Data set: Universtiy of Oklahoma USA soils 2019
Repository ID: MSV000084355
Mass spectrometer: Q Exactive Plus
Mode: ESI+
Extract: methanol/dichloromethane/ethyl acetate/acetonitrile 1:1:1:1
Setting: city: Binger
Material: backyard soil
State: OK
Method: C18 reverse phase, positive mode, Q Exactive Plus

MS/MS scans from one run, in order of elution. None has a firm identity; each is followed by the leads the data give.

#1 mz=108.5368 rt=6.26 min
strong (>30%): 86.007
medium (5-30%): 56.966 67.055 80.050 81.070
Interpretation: Not annotated.

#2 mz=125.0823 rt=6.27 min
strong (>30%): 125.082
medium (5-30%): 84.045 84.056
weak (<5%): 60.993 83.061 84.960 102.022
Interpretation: Ion formula C5H9N4+; adduct and structure open.

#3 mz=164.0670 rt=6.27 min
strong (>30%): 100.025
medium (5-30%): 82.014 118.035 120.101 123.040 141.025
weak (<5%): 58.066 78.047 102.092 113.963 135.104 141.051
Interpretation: Probably not a sample metabolite as such: magnesium adduct ion, MgC6H10N3O+. Confidence 0.56.

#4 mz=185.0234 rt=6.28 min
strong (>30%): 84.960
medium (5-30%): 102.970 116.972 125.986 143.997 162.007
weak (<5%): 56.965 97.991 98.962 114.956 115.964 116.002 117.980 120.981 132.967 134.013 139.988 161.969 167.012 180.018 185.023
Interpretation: Probably not a sample metabolite as such: calcium adduct ion, CaC5H9N2O3+. Confidence 0.93.

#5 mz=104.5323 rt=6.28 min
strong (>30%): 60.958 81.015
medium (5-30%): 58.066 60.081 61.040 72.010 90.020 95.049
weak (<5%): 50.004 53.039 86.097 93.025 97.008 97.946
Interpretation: No annotation.

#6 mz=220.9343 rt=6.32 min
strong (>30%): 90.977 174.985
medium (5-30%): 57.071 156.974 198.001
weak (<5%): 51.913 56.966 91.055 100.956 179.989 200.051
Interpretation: Reads as inorganic or metal-containing ion. Confidence 0.80.

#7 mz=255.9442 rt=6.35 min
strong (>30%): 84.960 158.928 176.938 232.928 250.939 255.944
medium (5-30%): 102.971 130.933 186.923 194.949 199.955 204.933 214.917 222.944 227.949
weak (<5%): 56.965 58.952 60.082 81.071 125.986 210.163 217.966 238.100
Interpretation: Reads as inorganic or metal-containing ion. Confidence 0.80.

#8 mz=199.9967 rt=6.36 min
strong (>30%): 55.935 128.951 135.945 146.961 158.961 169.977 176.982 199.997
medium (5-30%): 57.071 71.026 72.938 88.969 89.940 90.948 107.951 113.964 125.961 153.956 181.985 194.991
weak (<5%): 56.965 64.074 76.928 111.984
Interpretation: Reads as inorganic or metal-containing ion. Confidence 0.80.

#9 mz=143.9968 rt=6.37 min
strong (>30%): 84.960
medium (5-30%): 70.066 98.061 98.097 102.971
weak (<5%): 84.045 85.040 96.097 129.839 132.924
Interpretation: Reads as inorganic or metal-containing ion. This scan alone may not settle the call. Confidence 0.70.

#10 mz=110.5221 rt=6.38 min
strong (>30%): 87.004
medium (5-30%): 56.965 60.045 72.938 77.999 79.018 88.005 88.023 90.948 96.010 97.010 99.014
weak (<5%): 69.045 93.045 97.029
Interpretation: Unassigned.

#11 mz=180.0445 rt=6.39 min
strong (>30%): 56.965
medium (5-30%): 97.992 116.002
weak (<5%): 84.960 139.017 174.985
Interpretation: Probably not a sample metabolite as such: calcium adduct ion, CaC6H10N3O+. Confidence 0.90.

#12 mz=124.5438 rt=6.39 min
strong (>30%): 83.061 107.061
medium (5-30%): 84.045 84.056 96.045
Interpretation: Unknown.

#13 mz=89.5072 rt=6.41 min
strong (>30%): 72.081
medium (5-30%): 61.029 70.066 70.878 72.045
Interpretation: Not annotated.

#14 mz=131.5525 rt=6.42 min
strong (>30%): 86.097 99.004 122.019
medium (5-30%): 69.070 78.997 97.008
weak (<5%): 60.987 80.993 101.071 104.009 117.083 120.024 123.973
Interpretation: No confident match or formula.

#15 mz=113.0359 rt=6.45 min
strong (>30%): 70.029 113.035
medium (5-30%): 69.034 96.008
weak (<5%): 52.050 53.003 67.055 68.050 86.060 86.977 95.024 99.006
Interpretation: [M+H]+ of C4H4N2O2; best candidate, uncertain: Uracil, O=c1cc[nH]c(=O)[nH]1. Confidence 0.52.
Possible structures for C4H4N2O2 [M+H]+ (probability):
Uracil, O=c1cc[nH]c(=O)[nH]1, p=52%
none of these, p=48%
Fragment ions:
70.029 = C3H4NO+ loss of HNCO
95.024 = C4H3N2O+ loss of H2O
96.008 = C4H2NO2+ loss of NH3
113.035 = C4H5N2O2+ (precursor)

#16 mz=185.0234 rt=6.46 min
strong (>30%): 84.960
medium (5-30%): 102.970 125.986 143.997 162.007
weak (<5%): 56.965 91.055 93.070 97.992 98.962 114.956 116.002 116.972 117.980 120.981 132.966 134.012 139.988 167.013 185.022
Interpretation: Probably not a sample metabolite as such: calcium adduct ion, CaC5H9N2O3+. Confidence 0.93.

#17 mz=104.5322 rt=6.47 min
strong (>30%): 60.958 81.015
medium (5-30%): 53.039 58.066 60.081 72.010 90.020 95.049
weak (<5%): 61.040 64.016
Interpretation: Not annotated.

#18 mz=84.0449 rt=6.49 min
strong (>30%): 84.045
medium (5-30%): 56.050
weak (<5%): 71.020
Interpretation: Ion formula C4H6NO+; adduct and structure open. This scan alone may not settle the call. Confidence 0.96.
Fragment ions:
56.050 = C3H6N+ loss of CO
84.045 = C4H6NO+ (precursor)

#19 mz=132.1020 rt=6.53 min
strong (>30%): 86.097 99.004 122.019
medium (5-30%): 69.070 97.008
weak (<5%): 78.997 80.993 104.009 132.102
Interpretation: Ion C6H14NO2+, likely [M+H]+ of C6H13NO2; structure open. Much of the strong signal is not assigned to this ion.
